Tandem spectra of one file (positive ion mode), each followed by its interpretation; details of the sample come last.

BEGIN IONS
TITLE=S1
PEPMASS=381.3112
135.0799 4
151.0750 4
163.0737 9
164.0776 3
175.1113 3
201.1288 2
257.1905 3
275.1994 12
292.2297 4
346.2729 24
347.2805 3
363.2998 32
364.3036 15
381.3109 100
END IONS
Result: Ion formula probably C22H41N2O3+. Eluted at 328 s.
Annotated peaks: 135.0799 = C9H11O+; 151.0750 = C9H11O2+; 175.1113 = C12H15O+; 346.2729 = C22H36NO2+; 363.2998 = C22H39N2O2+; 381.3109 = precursor

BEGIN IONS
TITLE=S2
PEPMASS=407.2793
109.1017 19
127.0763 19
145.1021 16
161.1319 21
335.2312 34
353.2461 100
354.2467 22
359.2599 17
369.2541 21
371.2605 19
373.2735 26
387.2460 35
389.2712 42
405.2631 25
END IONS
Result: Ion C24H39O5+, likely [M+H]+ of C24H38O5; structure open. Eluted at 322 s.

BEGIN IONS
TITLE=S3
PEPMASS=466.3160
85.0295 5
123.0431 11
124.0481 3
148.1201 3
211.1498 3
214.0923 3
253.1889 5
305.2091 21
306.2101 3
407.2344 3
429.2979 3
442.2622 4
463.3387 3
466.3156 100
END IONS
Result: Composition C26H44NO6+; not identified further. Eluted at 322 s.

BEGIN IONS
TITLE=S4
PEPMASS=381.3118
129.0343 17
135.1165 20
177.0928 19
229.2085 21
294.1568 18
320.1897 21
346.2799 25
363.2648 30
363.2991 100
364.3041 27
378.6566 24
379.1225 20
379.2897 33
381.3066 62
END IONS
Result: By mass alone: 135.1165 C10H15+. No confident formula. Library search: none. Eluted at 319 s.

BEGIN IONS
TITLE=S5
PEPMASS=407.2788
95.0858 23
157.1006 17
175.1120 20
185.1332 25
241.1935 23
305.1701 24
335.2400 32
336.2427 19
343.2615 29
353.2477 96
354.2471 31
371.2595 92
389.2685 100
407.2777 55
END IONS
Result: Ion C24H39O5+, likely [M+H]+ of C24H38O5; structure open. Eluted at 329 s.

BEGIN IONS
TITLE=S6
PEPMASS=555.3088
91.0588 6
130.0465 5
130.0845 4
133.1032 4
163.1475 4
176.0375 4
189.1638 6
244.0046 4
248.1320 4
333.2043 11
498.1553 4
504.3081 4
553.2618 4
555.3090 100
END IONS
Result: By mass alone: 163.1475 C12H19+. No confident formula. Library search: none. Eluted at 324 s.

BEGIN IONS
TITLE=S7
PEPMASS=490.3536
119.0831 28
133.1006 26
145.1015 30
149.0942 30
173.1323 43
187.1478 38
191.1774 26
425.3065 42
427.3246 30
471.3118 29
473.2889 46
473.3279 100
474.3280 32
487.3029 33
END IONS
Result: Ion formula probably C29H48NO5+. This ion alone may not settle the call. Much of the strong signal is not assigned to this ion. Eluted at 329 s.

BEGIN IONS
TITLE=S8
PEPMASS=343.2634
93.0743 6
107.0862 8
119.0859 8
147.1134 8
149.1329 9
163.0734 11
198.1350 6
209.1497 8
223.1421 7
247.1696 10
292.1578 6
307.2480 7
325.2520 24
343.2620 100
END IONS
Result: Ion formula probably C23H35O2+. Eluted at 322 s.

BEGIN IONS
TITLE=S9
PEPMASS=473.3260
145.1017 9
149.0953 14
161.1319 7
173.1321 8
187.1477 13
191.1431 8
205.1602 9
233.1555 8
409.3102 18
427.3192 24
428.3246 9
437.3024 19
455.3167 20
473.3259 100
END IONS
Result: Ion C29H45O5+, likely [M+H]+ of C29H44O5; structure open. Eluted at 327 s.

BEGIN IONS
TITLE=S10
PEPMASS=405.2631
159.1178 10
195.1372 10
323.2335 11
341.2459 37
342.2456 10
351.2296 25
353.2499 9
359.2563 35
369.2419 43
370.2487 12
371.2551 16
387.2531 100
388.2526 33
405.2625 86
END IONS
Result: Ion C24H37O5+, likely [M+H]+ of C24H36O5; structure open. Class: Steroids and steroid derivatives. Eluted at 324 s.
Annotated peaks: 195.1372 = C12H19O2+; 341.2459 = C23H33O2+; 359.2563 = C23H35O3+; 369.2419 = C24H33O3+; 370.2487 = C24H34O3+•; 387.2531 = C24H35O4+; 405.2625 = precursor
Structure candidates for C24H36O5 [M+H]+, most likely first: 7beta-hydroxy-3,12-dioxo-5beta-cholan-24-oate, CC(CCC(=O)O)C1CCC2C3C(O)CC4CC(=O)CCC4(C)C3CC(=O)C12C, p=0.19; 3alpha-Hydroxy-1,7-dioxo-5beta-cholan-24-oic Acid, CC(CCC(=O)O)C1CCC2C3C(=O)CC4CC(O)CC(=O)C4(C)C3CCC12C, p=0.05; 6,7-diketolithocholic acid, CC(CCC(=O)O)C1CCC2C3C(=O)C(=O)C4CC(O)CCC4(C)C3CCC12C, p=0.05; 2beta,3beta-Dihydroxy-6-oxo-5alpha-chol-7-en-24-oic acid, CC(CCC(=O)O)C1CCC2C3=CC(=O)C4CC(O)C(O)CC4(C)C3CCC21C, p=0.03; none of these, p=0.68

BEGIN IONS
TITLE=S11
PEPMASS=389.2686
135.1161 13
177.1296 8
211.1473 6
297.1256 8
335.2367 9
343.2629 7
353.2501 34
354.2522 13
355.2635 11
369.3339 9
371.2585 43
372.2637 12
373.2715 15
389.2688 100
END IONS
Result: Composition C24H37O4+; not identified further. Eluted at 330 s.

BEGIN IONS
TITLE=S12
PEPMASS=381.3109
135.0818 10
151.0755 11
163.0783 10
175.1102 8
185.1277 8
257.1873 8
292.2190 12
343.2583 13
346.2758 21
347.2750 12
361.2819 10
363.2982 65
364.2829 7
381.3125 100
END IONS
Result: Ion formula probably C22H41N2O3+. Eluted at 326 s.

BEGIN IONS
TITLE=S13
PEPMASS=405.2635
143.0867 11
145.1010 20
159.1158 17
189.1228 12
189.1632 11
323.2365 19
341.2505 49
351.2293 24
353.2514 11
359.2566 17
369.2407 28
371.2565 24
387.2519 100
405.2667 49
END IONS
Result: Ion C24H37O5+, likely [M+H]+ of C24H36O5; structure open. Eluted at 323 s.
Annotated peaks: 145.1010 = C11H13+; 159.1158 = C12H15+; 189.1632 = C14H21+; 323.2365 = C23H31O+; 359.2566 = C23H35O3+; 369.2407 = C24H33O3+; 387.2519 = C24H35O4+; 405.2667 = precursor
Structure candidates for C24H36O5 [M+H]+, most likely first: 2beta,3beta-Dihydroxy-6-oxo-5alpha-chol-7-en-24-oic acid, CC(CCC(=O)O)C1CCC2C3=CC(=O)C4CC(O)C(O)CC4(C)C3CCC21C, p=0.19; 3alpha-Hydroxy-1,7-dioxo-5beta-cholan-24-oic Acid, CC(CCC(=O)O)C1CCC2C3C(=O)CC4CC(O)CC(=O)C4(C)C3CCC12C, p=0.07; none of these, p=0.74

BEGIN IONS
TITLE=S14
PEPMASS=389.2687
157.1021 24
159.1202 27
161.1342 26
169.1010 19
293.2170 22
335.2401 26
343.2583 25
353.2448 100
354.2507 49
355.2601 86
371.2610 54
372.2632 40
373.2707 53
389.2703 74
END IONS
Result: Composition C24H37O4+; not identified further. Eluted at 323 s.

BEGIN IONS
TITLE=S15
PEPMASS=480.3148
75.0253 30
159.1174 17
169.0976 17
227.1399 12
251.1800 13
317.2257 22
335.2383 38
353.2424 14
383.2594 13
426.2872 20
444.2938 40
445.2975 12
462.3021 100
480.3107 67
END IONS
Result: Ion formula probably C27H46NO4S+. Eluted at 323 s.
Annotated peaks: 75.0253 = C3H7S+; 159.1174 = C12H15+; 317.2257 = C24H29+; 383.2594 = C22H39O3S+; 444.2938 = C27H42NO2S+; 462.3021 = C27H44NO3S+; 480.3107 = precursor
Structure candidates for C27H45NO4S [M+H]+, most likely first: CSCCNC(=O)CCC(C)C1CCC2C3C(=O)CC4CC(O)CCC4(C)C3CC(O)C12C, p=0.14; none of these, p=0.86

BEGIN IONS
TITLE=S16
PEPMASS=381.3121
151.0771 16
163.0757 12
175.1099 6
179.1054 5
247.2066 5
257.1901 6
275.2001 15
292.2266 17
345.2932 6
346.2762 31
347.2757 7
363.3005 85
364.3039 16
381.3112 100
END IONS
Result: Ion formula probably C22H41N2O3+. This scan alone may not settle the call. Eluted at 324 s.
Annotated peaks: 163.0757 = C10H11O2+; 179.1054 = C11H15O2+; 292.2266 = C18H30NO2+; 363.3005 = C22H39N2O2+; 381.3112 = precursor

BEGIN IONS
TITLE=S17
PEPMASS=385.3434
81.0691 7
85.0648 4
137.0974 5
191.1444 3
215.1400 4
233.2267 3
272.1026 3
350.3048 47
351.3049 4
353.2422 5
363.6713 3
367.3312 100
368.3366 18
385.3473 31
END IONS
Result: Ion C22H45N2O3+, likely [M+H]+ of C22H44N2O3; structure open. Eluted at 330 s.
Annotated peaks: 81.0691 = C6H9+; 350.3048 = C22H40NO2+; 367.3312 = C22H43N2O2+

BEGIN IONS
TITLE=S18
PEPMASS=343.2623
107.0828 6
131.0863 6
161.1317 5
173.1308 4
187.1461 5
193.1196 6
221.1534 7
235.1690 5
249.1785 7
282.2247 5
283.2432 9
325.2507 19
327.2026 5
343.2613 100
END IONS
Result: Ion formula probably C23H35O2+. Eluted at 321 s.

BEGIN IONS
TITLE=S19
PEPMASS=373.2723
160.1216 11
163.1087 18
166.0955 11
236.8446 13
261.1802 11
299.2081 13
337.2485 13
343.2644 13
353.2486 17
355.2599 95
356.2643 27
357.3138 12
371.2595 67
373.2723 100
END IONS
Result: Composition C24H37O3+; not identified further. This scan alone may not settle the call. Eluted at 320 s.

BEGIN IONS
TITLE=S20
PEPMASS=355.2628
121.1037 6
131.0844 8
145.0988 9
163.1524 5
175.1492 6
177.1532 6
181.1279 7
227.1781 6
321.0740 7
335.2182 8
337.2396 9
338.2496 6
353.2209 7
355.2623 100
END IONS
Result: Ion formula probably C24H35O2+. Eluted at 318 s.

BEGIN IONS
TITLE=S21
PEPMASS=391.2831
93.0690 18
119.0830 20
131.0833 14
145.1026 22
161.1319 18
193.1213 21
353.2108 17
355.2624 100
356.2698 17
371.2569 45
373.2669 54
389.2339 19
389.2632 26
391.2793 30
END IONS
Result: Composition C24H39O4+; not identified further. Eluted at 319 s.

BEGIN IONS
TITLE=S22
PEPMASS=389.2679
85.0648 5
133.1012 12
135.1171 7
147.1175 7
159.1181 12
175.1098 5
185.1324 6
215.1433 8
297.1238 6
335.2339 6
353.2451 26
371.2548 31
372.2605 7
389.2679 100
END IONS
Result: Ion C24H37O4+, likely [M+H]+ of C24H36O4; structure open. Eluted at 328 s.

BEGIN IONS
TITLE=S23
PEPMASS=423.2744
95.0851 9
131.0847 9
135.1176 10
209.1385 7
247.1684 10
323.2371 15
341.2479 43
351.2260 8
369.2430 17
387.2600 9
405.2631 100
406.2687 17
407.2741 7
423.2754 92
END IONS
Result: Ion C24H39O6+, likely [M+H]+ of C24H38O6; structure open. Eluted at 326 s.
Annotated peaks: 95.0851 = C7H11+; 131.0847 = C10H11+; 135.1176 = C10H15+; 209.1385 = C9H21O5+; 247.1684 = C16H23O2+; 323.2371 = C23H31O+; 341.2479 = C23H33O2+; 369.2430 = C24H33O3+; 405.2631 = C24H37O5+; 423.2754 = precursor

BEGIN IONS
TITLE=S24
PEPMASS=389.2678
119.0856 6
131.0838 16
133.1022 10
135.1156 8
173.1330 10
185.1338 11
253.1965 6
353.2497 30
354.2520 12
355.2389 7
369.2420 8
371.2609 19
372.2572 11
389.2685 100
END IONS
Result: Composition C24H37O4+; not identified further. Eluted at 328 s.

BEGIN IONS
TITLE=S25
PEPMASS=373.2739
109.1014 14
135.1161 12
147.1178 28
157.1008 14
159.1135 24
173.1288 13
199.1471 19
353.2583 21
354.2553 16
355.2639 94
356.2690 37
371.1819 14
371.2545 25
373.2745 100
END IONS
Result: Composition C24H37O3+; not identified further. Eluted at 324 s.

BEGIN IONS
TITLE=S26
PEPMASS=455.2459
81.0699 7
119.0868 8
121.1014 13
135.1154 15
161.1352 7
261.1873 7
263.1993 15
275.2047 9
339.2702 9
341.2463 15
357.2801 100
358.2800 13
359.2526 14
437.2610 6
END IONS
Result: Ion C24H39O6S+, likely [M+H]+ of C24H38O6S; structure open. Eluted at 315 s.

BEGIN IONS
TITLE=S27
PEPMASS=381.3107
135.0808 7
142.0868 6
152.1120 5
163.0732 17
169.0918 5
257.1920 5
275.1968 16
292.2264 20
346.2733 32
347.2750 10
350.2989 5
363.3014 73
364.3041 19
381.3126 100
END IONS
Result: Ion formula probably C22H41N2O3+. Eluted at 329 s.

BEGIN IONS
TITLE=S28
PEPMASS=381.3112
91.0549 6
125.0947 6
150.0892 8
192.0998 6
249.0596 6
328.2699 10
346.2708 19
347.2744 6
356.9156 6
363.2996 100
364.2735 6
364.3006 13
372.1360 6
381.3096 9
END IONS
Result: Ion formula probably C22H41N2O3+. Eluted at 318 s.
Annotated peaks: 91.0549 = C7H7+; 363.2996 = C22H39N2O2+; 381.3096 = precursor

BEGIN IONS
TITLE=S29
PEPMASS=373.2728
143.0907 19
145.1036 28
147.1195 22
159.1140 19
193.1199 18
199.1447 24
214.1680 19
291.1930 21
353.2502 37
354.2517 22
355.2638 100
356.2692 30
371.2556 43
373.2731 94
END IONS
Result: Ion formula probably C24H37O3+. Much of the strong signal is not assigned to this ion. Eluted at 323 s.

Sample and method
Sample origin: Mus musculus
MS platform: Bruker impact HD (Q-TOF)
Time: embryonic day 15.5
Data set: Maternal and fetal metabolites during MIA (mosue) E15.5
